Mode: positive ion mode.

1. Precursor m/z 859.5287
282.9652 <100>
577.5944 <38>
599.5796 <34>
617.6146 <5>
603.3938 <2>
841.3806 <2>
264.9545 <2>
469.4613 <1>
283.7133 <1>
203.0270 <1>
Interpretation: Tentative composition C43H81NaO13P+. This scan alone may not settle the call. Eluted at 48.6 min.

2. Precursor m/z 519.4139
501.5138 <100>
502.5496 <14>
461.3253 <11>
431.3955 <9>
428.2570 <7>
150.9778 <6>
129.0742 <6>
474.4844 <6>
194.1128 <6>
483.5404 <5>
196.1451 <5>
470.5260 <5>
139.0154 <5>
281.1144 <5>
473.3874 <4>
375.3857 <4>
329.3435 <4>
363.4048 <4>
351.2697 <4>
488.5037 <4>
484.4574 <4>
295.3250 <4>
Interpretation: Tentative composition C31H55N2O4+. This scan alone may not settle the call. Eluted at 48.6 min.

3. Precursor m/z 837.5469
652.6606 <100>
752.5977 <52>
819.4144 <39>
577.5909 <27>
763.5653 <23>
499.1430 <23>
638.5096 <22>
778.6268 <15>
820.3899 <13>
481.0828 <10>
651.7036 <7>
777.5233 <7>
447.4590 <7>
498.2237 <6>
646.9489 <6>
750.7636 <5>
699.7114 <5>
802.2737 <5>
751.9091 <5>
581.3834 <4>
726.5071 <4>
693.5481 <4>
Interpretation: Tentative composition C43H82O13P+. This ion alone may not settle the call. Some main peaks are unassigned, so the spectrum may be mixed. Eluted at 48.6 min.

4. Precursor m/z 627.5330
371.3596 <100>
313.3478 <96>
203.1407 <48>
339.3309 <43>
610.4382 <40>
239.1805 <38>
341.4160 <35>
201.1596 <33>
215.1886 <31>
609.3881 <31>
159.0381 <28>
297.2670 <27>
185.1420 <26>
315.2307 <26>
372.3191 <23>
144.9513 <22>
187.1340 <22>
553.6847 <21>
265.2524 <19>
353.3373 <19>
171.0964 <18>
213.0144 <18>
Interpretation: The ion is C41H71O4+. This scan alone may not settle the call. Eluted at 48.7 min.

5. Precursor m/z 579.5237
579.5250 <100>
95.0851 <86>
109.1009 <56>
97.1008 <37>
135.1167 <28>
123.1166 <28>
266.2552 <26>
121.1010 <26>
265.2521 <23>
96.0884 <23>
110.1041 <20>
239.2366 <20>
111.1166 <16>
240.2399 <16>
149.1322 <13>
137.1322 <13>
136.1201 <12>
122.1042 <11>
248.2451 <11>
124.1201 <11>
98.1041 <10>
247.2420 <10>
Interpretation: Ranked ion formulas (unconfirmed): C39H67N2O+ 0.12. Low-mass fragments fit 149.1322 C11H17+, 137.1322 C10H17+, 135.1167 C10H15+, 123.1166 C9H15+, 121.1010 C9H13+, 111.1166 C8H15+, 109.1009 C8H13+, 97.1008 C7H13+, 95.0851 C7H11+. Eluted at 48.7 min.

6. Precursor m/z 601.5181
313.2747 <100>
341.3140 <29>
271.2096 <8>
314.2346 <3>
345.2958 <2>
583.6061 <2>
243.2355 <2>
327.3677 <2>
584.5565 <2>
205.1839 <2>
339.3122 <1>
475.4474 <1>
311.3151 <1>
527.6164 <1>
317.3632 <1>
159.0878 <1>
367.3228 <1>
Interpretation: Tentative composition C39H69O4+. Eluted at 48.8 min.
Assigned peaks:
313.2747 = C19H37O3+

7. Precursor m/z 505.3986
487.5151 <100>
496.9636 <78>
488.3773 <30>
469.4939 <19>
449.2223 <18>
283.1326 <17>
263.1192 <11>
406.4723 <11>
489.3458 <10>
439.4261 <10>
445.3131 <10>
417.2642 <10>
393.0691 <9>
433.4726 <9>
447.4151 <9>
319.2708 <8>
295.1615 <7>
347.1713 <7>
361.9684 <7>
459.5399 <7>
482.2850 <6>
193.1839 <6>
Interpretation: Reads as siloxane background ion. This scan alone may not settle the call. (p = 0.93). Eluted at 48.9 min.

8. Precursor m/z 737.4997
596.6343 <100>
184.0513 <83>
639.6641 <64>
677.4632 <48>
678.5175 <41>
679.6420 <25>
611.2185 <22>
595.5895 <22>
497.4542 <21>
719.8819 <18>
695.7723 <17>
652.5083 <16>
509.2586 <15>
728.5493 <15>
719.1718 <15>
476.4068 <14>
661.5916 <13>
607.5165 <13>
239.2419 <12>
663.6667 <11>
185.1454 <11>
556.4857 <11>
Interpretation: Tentative composition C44H70N2O5P+. This ion alone may not settle the call. Eluted at 48.9 min.

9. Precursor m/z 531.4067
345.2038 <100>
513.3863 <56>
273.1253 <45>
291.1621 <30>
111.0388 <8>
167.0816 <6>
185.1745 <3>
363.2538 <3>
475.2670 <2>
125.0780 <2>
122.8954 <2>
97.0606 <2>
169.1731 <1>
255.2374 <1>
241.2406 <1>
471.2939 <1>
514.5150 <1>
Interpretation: Tentative composition C30H59O5S+. This scan alone may not settle the call. Some main peaks are unassigned, so the spectrum may be mixed. Eluted at 49.0 min.

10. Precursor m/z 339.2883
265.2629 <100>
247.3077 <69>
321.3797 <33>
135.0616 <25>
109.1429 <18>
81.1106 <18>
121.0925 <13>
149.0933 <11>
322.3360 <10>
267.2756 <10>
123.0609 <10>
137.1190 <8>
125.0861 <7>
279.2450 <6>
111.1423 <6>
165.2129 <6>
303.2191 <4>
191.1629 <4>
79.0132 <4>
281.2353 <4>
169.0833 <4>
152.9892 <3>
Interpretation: The ion is C21H39O3+. This scan alone may not settle the call. Eluted at 49.1 min.

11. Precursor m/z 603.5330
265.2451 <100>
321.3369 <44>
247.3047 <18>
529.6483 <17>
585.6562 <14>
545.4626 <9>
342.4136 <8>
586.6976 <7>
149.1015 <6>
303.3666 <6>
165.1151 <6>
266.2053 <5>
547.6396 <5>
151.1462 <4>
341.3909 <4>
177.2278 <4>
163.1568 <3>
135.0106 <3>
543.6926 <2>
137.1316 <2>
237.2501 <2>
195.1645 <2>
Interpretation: Tentative composition C39H71O4+. Eluted at 49.1 min.

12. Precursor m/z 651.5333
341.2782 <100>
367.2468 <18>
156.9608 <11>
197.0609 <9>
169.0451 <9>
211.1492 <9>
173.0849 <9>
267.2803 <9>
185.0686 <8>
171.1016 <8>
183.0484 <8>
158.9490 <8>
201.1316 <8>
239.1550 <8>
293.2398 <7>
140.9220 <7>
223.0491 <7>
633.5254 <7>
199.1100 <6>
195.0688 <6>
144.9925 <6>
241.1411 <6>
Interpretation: The ion is C43H71O4+. This scan alone may not settle the call. Some main peaks are unassigned, so the spectrum may be mixed. Eluted at 49.2 min.

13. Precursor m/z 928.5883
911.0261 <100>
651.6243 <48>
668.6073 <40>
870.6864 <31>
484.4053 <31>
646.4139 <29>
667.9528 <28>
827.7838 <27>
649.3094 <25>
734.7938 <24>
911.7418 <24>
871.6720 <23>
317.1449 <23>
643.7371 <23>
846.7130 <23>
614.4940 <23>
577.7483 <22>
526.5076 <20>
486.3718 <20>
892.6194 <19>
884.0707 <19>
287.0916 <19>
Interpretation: Tentative composition C49H87NO13P+. Eluted at 49.3 min.

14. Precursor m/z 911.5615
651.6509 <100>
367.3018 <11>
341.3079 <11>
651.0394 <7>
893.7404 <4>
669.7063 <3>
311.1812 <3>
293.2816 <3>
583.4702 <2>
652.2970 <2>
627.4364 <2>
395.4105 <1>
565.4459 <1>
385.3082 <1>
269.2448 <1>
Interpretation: The ion is C49H84O13P+. This scan alone may not settle the call. Some main peaks are unassigned, so the spectrum may be mixed. Eluted at 49.3 min.

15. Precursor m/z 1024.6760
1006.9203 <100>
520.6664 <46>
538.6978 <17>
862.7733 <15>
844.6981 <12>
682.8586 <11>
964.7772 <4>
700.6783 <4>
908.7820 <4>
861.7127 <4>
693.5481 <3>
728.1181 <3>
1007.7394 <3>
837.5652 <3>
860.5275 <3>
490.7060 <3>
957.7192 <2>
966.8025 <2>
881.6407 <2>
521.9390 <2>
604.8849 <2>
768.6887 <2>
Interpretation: Tentative composition C52H98NO18+. This scan alone may not settle the call. Some main peaks are unassigned, so the spectrum may be mixed. Eluted at 49.4 min.

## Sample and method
Sample origin: Homo sapiens
Instrument: LTQ Orbitrap Velos
Study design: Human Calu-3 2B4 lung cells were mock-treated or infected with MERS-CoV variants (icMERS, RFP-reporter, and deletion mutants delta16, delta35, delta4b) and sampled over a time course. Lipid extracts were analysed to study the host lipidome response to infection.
This injection: material: Calu-3 2B4 cells; method: lipidomics, positive mode; time: 7 hours; treatment: MERS-CoV expressing RFP infection
Dataset: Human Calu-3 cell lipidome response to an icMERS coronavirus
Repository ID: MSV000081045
